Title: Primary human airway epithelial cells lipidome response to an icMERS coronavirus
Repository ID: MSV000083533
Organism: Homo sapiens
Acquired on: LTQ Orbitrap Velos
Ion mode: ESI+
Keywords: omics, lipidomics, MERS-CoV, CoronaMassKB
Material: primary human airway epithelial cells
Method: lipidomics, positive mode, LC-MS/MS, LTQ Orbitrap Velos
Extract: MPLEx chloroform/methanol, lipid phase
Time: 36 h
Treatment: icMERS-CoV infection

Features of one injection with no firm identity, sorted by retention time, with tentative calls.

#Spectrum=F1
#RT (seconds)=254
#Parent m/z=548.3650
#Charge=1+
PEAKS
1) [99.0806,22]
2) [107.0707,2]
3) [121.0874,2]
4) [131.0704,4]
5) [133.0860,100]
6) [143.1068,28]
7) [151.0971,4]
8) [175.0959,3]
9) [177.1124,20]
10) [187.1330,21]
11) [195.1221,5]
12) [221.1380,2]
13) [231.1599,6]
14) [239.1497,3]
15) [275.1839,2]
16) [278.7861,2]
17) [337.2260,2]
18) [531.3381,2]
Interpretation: Likely formula C24H50O12 ([M+NH4]+, ion C24H54NO12+). Class: Organooxygen compounds.
Peaks:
- m/z 99.0806 C6H11O+
- m/z 133.0860 C6H13O3+
- m/z 143.1068 C8H15O2+
- m/z 151.0971 C6H15O4+
- m/z 177.1124 C8H17O4+
- m/z 187.1330 C10H19O3+
- m/z 195.1221 C8H19O5+
- m/z 231.1599 C12H23O4+

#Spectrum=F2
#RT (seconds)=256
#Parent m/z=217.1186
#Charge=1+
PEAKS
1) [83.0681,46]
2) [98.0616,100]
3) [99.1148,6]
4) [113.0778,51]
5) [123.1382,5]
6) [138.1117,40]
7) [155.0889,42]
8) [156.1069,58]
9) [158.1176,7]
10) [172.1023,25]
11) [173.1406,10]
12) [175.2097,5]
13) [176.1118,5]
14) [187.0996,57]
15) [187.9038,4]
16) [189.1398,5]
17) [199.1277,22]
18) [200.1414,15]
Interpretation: Composition C9H17N2O4+; not identified further. This scan alone may not settle the call. Some main peaks are unassigned, so the spectrum may be mixed.

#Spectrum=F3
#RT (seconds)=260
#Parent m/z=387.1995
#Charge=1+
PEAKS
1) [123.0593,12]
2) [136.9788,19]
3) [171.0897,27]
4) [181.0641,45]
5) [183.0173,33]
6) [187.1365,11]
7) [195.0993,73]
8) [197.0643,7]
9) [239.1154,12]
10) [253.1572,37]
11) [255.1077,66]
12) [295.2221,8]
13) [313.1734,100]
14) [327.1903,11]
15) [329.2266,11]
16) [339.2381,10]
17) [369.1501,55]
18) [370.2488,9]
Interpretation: Ion formula probably C17H32NaO8+. This scan alone may not settle the call. Some main peaks are unassigned, so the spectrum may be mixed.

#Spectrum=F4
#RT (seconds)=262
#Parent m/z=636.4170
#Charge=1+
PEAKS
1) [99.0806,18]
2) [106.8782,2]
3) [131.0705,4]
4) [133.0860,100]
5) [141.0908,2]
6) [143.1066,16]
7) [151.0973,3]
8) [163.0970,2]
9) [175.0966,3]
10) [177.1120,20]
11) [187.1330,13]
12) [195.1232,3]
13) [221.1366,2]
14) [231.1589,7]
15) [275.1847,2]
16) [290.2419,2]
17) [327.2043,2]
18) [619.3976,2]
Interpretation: Ion formula probably C28H62NO14+.
Peaks:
- m/z 99.0806 C6H11O+
- m/z 133.0860 C6H13O3+
- m/z 143.1066 C8H15O2+
- m/z 177.1120 C8H17O4+
- m/z 187.1330 C10H19O3+
- m/z 231.1589 C12H23O4+
Ranked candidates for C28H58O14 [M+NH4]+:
- OCCOCCOCCOCCOCCOCCOCCCCOCCOCCOCCOCCOCCOCCO (in silico) 0.08
- OCCOCCOCCOCCOCCOCCCCOCCOCCOCCOCCOCCOCCOCCO (in silico) 0.03
- something else 0.89

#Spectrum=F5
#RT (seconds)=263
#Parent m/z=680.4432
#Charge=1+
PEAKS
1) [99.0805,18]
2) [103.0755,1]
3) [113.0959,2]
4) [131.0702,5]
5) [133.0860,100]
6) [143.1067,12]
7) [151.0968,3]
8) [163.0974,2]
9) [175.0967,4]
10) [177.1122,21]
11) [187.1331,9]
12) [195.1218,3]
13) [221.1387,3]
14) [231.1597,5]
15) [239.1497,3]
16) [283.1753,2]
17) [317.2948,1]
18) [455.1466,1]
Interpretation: Ion formula probably C30H66NO15+.
Peaks:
- m/z 99.0805 C6H11O+
- m/z 131.0702 C6H11O3+
- m/z 133.0860 C6H13O3+
- m/z 143.1067 C8H15O2+
- m/z 177.1122 C8H17O4+
- m/z 187.1331 C10H19O3+
- m/z 231.1597 C12H23O4+
Ranked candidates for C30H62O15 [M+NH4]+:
- OCCOCCOCCOCCOCCOCCOCCCCOCCOCCOCCOCCOCCOCCOCCO 0.30
- something else 0.70

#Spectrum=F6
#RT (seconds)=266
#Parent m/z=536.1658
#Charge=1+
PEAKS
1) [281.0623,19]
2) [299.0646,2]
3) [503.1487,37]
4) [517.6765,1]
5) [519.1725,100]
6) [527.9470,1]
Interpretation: Reads as siloxane background ion. This scan alone may not settle the call.

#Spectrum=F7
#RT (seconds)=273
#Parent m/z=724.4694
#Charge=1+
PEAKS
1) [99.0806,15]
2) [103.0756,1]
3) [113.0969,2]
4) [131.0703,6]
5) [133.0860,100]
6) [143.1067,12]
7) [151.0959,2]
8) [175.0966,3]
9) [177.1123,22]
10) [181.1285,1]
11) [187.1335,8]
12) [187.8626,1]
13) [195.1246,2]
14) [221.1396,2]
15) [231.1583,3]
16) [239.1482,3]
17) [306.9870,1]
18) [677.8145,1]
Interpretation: Ion formula probably C32H70NO16+.
Peaks:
- m/z 99.0806 C6H11O+
- m/z 131.0703 C6H11O3+
- m/z 133.0860 C6H13O3+
- m/z 143.1067 C8H15O2+
- m/z 177.1123 C8H17O4+
- m/z 187.1335 C10H19O3+
Ranked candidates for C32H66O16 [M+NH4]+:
- OCCOCCOCCOCCOCCOCCOCCOCCCCOCCOCCOCCOCCOCCOCCOCCO (in silico) 0.16
- something else 0.84

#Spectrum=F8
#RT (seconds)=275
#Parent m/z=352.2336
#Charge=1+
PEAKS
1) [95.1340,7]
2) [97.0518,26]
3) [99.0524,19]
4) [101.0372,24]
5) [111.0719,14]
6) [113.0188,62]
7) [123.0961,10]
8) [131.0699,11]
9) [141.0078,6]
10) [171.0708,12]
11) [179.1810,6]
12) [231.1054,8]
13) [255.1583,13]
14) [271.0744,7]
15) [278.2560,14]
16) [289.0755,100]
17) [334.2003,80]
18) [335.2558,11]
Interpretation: Ion formula probably C16H34NO7+. This scan alone may not settle the call. Some main peaks are unassigned, so the spectrum may be mixed.

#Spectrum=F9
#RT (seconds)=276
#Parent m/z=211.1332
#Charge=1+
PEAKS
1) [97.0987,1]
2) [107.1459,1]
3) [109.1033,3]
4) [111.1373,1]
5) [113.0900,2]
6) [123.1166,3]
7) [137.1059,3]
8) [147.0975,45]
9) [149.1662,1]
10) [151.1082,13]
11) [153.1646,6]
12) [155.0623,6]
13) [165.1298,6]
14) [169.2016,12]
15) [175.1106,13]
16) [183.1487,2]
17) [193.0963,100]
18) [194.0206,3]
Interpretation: Composition C12H19O3+; not identified further. This scan alone may not settle the call. Some main peaks are unassigned, so the spectrum may be mixed.

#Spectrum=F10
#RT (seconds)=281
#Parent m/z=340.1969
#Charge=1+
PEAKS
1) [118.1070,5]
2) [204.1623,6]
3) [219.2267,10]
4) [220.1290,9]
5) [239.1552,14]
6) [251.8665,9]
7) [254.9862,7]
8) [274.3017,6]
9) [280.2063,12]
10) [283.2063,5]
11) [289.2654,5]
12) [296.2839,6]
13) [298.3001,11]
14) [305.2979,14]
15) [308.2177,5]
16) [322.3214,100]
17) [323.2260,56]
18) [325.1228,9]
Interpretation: Ion formula probably C14H30NO8+. This ion alone may not settle the call. Some main peaks are unassigned, so the spectrum may be mixed.

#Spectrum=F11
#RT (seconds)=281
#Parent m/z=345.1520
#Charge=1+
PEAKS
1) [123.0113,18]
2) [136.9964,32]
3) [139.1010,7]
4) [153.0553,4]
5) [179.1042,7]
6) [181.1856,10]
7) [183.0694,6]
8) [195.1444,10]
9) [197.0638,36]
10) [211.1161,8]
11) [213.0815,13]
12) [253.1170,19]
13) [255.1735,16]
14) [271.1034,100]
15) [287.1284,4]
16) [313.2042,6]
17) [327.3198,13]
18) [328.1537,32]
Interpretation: Ion formula probably C14H26NaO8+. This scan alone may not settle the call. Some main peaks are unassigned, so the spectrum may be mixed.

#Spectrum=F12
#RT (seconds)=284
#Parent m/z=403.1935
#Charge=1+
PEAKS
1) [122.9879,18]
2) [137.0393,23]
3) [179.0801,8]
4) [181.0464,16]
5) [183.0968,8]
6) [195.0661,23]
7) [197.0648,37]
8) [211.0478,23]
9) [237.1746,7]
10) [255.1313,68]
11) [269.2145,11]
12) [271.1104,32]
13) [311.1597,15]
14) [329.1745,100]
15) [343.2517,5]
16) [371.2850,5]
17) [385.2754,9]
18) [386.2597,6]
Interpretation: Ion formula probably C17H32NaO9+. This scan alone may not settle the call. Some main peaks are unassigned, so the spectrum may be mixed.

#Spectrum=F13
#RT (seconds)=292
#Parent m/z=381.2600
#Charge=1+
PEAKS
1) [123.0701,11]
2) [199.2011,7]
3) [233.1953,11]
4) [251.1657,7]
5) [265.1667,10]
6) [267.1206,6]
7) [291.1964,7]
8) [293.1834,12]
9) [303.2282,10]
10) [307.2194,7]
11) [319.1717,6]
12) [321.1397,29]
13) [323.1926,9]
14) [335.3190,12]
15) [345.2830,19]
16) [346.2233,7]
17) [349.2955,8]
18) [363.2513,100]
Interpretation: Losses from the precursor: H2O to 363.2513, HCl to 345.2830.

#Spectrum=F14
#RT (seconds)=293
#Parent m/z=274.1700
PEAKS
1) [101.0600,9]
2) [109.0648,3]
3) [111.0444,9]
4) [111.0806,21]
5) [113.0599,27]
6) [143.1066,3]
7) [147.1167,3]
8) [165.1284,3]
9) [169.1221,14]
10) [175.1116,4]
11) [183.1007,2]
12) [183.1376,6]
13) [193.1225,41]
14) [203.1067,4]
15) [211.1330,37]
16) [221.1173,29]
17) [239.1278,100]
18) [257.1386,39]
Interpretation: No annotation.

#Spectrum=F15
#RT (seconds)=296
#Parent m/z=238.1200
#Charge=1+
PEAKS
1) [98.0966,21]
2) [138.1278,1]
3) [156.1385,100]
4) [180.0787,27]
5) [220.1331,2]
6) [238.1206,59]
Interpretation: Candidate ion formulas, none certain: C9H21NO4P+, score 0.54. Assuming C9H21NO4P+: fragment formulas: 180.0787 C6H15NO3P+, 156.1385 C9H18NO+, 98.0966 C6H12N+.

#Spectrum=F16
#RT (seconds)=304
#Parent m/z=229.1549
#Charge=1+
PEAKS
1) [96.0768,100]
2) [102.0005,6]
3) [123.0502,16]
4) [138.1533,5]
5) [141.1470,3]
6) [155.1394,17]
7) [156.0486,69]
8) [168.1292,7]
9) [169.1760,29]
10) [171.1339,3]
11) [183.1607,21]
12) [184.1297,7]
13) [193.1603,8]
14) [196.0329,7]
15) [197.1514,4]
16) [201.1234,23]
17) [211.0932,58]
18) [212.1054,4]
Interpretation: Ion formula probably C11H21N2O3+. This scan alone may not settle the call. Some main peaks are unassigned, so the spectrum may be mixed.

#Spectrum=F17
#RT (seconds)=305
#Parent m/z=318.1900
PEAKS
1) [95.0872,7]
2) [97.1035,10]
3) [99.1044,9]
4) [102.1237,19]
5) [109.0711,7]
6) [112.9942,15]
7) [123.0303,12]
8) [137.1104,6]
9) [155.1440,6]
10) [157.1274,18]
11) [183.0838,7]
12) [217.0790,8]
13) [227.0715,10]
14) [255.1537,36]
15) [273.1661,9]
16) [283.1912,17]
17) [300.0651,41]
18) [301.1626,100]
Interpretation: Losses from the precursor: NH3 to 301.1626. Fragments with one fitting formula: 155.1440 C10H19O+.

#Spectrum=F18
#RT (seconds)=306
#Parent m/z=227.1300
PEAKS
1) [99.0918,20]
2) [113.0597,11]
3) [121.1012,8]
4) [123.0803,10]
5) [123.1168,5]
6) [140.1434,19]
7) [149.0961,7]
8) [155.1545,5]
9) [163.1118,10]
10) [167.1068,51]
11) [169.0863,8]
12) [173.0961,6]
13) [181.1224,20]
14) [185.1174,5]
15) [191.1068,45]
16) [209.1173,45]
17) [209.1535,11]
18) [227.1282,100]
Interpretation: Fragments with one fitting formula: 140.1434 C9H18N+, 123.1168 C9H15+, 121.1012 C9H13+, 99.0918 C5H11N2+.

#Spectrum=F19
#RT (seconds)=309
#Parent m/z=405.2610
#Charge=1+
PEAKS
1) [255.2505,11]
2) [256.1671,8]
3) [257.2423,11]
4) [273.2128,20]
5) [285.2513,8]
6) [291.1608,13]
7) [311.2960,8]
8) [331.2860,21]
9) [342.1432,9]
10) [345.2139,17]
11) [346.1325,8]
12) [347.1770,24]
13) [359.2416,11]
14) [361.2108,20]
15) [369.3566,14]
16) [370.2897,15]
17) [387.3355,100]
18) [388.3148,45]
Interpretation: Ion formula probably C22H38NaO5+. This scan alone may not settle the call. Some main peaks are unassigned, so the spectrum may be mixed.

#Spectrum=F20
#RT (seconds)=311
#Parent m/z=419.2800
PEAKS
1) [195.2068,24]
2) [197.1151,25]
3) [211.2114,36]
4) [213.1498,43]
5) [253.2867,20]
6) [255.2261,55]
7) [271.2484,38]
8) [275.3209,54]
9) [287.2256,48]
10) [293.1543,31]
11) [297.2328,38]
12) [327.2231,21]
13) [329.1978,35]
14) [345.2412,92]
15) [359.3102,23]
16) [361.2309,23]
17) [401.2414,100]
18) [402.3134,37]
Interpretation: Ion formula probably C25H39O5+. This scan alone may not settle the call. Some main peaks are unassigned, so the spectrum may be mixed.

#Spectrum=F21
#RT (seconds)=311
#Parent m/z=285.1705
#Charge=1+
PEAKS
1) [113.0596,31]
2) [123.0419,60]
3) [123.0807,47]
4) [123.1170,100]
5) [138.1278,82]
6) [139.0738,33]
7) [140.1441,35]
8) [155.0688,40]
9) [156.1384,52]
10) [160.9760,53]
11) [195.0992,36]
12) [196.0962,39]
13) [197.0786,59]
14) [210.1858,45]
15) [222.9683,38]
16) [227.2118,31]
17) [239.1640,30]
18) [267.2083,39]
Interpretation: Losses from the precursor: C6H10O5 to 123.1170. Fragments with one fitting formula: 140.1441 C9H18N+, 138.1278 C9H16N+, 123.1170 C9H15+, 123.0807 C8H11O+. Candidate ion formulas, none certain: C16H21N4O+, score 0.12.

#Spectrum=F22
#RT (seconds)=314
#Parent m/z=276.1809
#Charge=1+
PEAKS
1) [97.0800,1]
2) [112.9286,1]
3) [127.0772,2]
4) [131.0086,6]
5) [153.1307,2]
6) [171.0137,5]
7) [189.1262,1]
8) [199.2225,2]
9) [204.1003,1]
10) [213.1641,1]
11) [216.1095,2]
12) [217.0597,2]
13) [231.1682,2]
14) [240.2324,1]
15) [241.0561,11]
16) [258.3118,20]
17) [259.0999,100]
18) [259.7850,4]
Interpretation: Ion formula probably C13H26NO5+. This ion alone may not settle the call. Some main peaks are unassigned, so the spectrum may be mixed.

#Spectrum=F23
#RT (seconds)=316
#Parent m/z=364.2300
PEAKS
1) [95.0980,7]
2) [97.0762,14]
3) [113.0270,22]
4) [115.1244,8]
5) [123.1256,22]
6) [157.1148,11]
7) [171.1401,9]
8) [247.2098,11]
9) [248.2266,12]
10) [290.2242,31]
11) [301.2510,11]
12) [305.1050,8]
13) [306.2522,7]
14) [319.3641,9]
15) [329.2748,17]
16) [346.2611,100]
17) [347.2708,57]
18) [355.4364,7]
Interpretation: Fragments with one fitting formula: 97.0762 C5H9N2+.

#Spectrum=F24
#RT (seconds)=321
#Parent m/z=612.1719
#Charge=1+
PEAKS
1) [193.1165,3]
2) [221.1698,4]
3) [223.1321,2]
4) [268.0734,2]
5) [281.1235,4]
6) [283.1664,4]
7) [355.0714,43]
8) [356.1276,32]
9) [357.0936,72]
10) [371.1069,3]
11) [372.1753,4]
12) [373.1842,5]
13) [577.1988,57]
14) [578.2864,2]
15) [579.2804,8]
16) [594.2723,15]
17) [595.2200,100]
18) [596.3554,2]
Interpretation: Ion formula probably C30H30NO13+. This ion alone may not settle the call. Some main peaks are unassigned, so the spectrum may be mixed.

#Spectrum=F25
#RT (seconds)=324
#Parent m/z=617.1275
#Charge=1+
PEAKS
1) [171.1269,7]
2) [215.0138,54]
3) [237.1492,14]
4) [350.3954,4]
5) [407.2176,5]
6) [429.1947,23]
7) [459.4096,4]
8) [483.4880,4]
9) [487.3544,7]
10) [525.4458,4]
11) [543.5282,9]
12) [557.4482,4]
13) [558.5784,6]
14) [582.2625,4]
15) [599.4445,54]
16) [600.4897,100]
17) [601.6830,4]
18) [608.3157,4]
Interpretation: Ion formula probably C30H26NaO13+. This scan alone may not settle the call.
